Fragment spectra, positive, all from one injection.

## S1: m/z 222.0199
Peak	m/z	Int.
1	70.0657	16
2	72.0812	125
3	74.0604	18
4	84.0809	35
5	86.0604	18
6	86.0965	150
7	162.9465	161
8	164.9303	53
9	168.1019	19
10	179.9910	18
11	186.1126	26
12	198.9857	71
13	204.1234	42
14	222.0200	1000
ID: Neutral losses: C3H9N to 162.9465. Fragments with one fitting formula: 86.0604 C4H8NO+, 74.0604 C3H8NO+. Ranked ion formulas (unconfirmed): C5H13KNO4S+ (56% of fragment height). Retention 0.3 min.

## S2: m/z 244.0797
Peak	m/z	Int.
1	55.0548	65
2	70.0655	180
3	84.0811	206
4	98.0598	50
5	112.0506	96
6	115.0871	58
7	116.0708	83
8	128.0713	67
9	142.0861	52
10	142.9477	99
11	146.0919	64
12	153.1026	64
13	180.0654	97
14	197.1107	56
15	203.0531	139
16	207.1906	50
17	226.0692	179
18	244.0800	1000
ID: Neutral losses: H2O to 226.0692. C8H15NNaO6+; most likely C8H15NO6 as [M+Na]+. No structure assigned. A better scan would help confirm this. Retention 0.3 min.

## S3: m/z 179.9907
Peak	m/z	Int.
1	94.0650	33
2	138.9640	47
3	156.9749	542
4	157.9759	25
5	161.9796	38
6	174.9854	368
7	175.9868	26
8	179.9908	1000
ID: Likely inorganic or metal-containing ion. Retention 0.3 min.

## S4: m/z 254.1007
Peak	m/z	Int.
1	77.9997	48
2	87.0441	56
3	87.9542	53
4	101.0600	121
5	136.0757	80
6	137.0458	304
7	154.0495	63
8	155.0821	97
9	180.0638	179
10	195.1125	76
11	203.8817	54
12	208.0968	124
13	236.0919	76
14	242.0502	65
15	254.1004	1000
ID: Fragments with one fitting formula: 137.0458 C5H5N4O+, 136.0757 C8H10NO+, 101.0600 C5H9O2+. Retention 0.5 min.

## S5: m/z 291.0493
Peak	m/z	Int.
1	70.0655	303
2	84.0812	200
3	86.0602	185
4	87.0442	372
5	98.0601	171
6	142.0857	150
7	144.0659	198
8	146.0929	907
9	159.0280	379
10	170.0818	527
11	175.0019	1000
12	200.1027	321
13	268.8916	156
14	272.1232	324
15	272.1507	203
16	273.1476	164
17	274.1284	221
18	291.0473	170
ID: [M+K]+ of C10H12N4O4; best candidate, uncertain: Deoxyinosine, O=c1[nH]cnc2c1ncn2C1CC(O)C(CO)O1. Retention 0.3 min.
Structure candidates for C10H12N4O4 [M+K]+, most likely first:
  Deoxyinosine, O=c1[nH]cnc2c1ncn2C1CC(O)C(CO)O1: 67%
  something else: 33%

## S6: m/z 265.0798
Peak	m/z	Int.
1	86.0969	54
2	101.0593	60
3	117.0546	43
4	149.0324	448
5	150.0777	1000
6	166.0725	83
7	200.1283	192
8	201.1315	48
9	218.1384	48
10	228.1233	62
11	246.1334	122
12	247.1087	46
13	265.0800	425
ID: The ion is C10H14N2NaO5+. Retention 0.5 min.

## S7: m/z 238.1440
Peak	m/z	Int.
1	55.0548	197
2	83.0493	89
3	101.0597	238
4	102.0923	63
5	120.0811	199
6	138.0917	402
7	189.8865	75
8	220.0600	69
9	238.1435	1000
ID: C13H20NO3+; most likely C13H19NO3 as [M+H]+. No structure assigned. Retention 0.5 min.
Structure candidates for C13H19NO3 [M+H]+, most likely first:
  7-Angelylretronecine, CC=C(C)C(=O)OC1CCN2CC=C(CO)C12: 38%
  CC=C(C)C(=O)OCC1=CCN2CCC(O)C12: 7%
  CC=C(C)C(=O)OCC1=CCN2CC(O)CC12: 6%
  CC=C(C)C(=O)OC1CC2C(CO)=CCN2C1: 5%
  something else: 44%

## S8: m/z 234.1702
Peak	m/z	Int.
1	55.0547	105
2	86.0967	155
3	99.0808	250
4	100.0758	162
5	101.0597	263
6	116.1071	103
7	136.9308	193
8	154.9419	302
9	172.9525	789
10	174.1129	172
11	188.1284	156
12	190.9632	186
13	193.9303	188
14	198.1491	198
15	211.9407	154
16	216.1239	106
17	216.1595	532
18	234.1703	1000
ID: Neutral losses: H2O to 216.1595, 2 H2O to 198.1491, C2H6O to 188.1284. Fragment formulas: 216.1595 C11H22NO3+, 198.1491 C11H20NO2+, 174.1129 C8H16NO3+, 101.0597 C5H9O2+, 100.0758 C5H10NO+, 99.0808 C6H11O+. C11H24NO4+; most likely C11H23NO4 as [M+H]+. No structure assigned. Retention 0.4 min.

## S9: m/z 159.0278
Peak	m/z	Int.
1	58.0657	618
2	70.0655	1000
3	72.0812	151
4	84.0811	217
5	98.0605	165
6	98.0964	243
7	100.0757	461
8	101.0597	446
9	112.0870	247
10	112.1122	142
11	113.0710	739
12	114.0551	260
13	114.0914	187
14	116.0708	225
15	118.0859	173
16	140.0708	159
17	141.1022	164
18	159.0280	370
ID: The ion is C5H4N4NaO+. Another ion of the same compound would help confirm this. Retention 0.4 min.

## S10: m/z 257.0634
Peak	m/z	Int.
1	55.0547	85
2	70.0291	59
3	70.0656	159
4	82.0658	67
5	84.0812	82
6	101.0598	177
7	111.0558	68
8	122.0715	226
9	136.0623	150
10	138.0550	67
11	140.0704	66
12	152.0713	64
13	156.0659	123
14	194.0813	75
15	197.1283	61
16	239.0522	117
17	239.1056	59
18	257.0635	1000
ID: Neutral losses: H2O to 239.0522. Fragments with one fitting formula: 122.0715 C6H8N3+, 101.0598 C5H9O2+, 70.0656 C4H8N+. Ranked ion formulas (unconfirmed): C7H9N6O5+ (56% of fragment height). Retention 0.4 min.

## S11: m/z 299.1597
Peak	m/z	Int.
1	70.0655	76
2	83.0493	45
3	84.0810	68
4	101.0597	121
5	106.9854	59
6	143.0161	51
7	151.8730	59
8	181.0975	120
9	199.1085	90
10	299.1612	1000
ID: Ion formula probably C14H23N2O5+. A better scan would help confirm this. Retention 0.5 min.

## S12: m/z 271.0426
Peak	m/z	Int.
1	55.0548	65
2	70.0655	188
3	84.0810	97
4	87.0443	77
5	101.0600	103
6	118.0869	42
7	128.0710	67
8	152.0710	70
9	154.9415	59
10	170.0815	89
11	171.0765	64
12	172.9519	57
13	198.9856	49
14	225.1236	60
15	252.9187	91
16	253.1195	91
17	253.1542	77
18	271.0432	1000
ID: Fragments with one fitting formula: 101.0600 C5H9O2+, 87.0443 C4H7O2+, 70.0655 C4H8N+. Retention 0.4 min.

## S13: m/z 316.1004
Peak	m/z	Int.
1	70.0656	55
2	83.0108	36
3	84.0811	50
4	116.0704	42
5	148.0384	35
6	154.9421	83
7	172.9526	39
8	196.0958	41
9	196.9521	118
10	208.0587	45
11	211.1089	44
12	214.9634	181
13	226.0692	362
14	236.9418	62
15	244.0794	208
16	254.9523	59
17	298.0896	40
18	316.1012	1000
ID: Neutral losses: H2O to 298.0896. Fragment formulas: 244.0794 C8H15NNaO6+, 226.0692 C8H13NNaO5+. [M+Na]+ of C11H19NO8; best candidate, uncertain: N-Acetylmuramic Acid, CC(=O)NC1C(O)OC(CO)C(O)C1OC(C)C(=O)O. Class: Organooxygen compounds. Retention 0.4 min.
Structure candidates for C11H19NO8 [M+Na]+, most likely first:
  N-Acetylmuramic Acid, CC(=O)NC1C(O)OC(CO)C(O)C1OC(C)C(=O)O: 76%
  CC(=O)NC1C(O)OC(CO)C(O)C1OCCC(=O)O: 4%
  CC(=O)NC(C=O)C(OCCC(=O)O)C(O)C(O)CO: 3%
  something else: 17%

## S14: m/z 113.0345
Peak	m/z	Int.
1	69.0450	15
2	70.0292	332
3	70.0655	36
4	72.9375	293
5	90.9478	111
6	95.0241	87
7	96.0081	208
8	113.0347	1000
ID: Neutral losses: NH3 to 96.0081, H2O to 95.0241, HNCO to 70.0292. Main product ions: 96.0081 C4H2NO2+, 95.0241 C4H3N2O+, 70.0292 C3H4NO+. Likely Uracil, O=c1cc[nH]c(=O)[nH]1 (C4H4N2O2, [M+H]+). Class: Diazines. Retention 0.4 min.
Structure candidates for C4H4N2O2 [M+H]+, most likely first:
  Uracil, O=c1cc[nH]c(=O)[nH]1: 79%
  something else: 21%

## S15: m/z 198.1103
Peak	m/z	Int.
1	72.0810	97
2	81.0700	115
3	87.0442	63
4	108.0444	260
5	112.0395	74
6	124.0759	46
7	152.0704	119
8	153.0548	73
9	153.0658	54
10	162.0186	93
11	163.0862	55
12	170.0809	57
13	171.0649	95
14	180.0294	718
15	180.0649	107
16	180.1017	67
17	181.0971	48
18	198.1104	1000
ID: The ion is C8H17NNaO3+. Another ion of the same compound would help confirm this. Retention 0.5 min.

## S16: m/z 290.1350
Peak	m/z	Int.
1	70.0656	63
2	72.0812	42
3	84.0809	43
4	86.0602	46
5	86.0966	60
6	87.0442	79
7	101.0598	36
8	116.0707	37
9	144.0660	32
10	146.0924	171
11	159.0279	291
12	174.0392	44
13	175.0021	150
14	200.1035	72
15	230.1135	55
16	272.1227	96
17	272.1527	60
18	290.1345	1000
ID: Neutral losses: C2H4O2 to 230.1135. Ion formula probably C11H20N3O6+. The call may need more than this one scan. Retention 0.4 min.

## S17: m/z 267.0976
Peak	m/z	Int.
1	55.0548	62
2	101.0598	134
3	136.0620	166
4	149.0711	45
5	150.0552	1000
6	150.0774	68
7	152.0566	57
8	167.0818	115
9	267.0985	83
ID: Fragments with one fitting formula: 167.0818 C8H11N2O2+, 136.0620 C5H6N5+, 101.0598 C5H9O2+. Ranked ion formulas (unconfirmed): C12H15N2O5+ (61% of fragment height). Retention 0.4 min.

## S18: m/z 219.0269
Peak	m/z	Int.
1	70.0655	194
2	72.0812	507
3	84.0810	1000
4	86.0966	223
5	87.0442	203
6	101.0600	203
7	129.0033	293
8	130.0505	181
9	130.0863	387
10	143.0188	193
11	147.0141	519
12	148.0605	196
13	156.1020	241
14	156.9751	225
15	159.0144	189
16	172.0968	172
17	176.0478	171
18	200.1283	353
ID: Fragments with one fitting formula: 130.0505 C5H8NO3+, 70.0655 C4H8N+. Retention 0.3 min.

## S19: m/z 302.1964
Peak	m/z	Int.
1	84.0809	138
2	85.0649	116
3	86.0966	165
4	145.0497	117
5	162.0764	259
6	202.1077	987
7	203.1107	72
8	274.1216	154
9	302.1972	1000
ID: Peaks explained: 202.1077 C9H16NO4+, 162.0764 C6H12NO4+, 86.0966 C5H12N+, 84.0809 C5H10N+. Likely CC1(C)CC(O)CC(C)(C)N1CCOC(=O)CCC(=O)O (C15H27NO5, [M+H]+). Retention 0.5 min.
Structure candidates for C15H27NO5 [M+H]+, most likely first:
  CC1(C)CC(O)CC(C)(C)N1CCOC(=O)CCC(=O)O: 71%
  something else: 29%

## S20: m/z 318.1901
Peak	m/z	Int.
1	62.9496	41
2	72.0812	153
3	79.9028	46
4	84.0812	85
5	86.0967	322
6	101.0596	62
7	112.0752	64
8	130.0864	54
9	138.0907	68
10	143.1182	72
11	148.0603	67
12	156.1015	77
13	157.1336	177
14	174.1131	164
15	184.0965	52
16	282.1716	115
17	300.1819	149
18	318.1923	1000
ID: Ion formula probably C15H28NO6+. Retention 0.5 min.

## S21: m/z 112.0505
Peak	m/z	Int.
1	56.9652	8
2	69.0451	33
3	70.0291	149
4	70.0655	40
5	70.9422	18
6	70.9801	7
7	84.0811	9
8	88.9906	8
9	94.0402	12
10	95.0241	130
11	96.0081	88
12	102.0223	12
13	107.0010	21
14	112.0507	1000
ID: Neutral losses: NH3 to 95.0241, HNCO to 69.0451. Assigned ions: 95.0241 C4H3N2O+, 70.0291 C3H4NO+, 69.0451 C3H5N2+. Likely Cytosine, N=c1ccnc(O)[nH]1 (C4H5N3O, [M+H]+). Class: Diazines. Retention 0.3 min.
Structure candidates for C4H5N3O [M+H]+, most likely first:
  Cytosine, N=c1ccnc(O)[nH]1: 72%
  Isocytosine, Nc1nc(=O)cc[nH]1: 4%
  something else: 24%

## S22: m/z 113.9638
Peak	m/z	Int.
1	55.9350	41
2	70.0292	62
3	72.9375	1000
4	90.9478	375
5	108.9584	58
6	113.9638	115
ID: Reads as iron adduct ion (FeC2H4NO+). Retention 0.4 min.

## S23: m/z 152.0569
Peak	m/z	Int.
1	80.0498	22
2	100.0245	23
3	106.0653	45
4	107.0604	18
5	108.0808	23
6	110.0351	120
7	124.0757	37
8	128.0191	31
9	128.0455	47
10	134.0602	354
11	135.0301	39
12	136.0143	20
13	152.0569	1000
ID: Neutral losses: NH3 to 135.0301. Peaks explained: 135.0301 C5H3N4O+, 110.0351 C4H4N3O+. The ion is C5H6N5O+. Retention 0.3 min.

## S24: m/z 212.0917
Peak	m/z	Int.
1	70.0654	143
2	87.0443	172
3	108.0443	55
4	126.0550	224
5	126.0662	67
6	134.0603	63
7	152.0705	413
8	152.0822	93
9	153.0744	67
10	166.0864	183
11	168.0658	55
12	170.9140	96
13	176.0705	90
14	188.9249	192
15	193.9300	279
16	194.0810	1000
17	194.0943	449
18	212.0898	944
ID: Neutral losses: H2O to 194.0810, CH2O2 to 166.0864, C2H4O2 to 152.0705. Fragments with one fitting formula: 152.0705 C8H10NO2+, 126.0550 C6H8NO2+, 87.0443 C4H7O2+. Retention 0.4 min.

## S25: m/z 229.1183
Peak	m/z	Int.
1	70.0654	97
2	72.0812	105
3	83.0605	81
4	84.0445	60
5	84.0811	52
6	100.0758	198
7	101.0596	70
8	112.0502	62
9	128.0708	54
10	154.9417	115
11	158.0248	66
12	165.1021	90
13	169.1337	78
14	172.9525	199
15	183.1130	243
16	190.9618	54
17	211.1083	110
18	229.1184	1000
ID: Neutral losses: H2O to 211.1083, CH2O2 to 183.1130, CH2O2 + H2O to 165.1021, C5H7NO3 to 100.0758. Assigned ions: 211.1083 C10H15N2O3+, 183.1130 C9H15N2O2+, 165.1021 C9H13N2O+, 100.0758 C5H10NO+, 72.0812 C4H10N+, 70.0654 C4H8N+. Ion formula probably C10H17N2O4+. Class: Carboxylic acids and derivatives. Retention 0.3 min.

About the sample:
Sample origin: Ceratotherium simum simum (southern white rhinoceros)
Instrument: Q Exactive
Latitude and longitude as deposited: 32.88 N, 117.23 W
Health: healthy
Material: feces
Extract: methanol-water (1:1)
Method: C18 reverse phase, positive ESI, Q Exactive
Setting: zoo
Sex: female
Project: SD Zoo - Rhino fecal samples 2019
Repository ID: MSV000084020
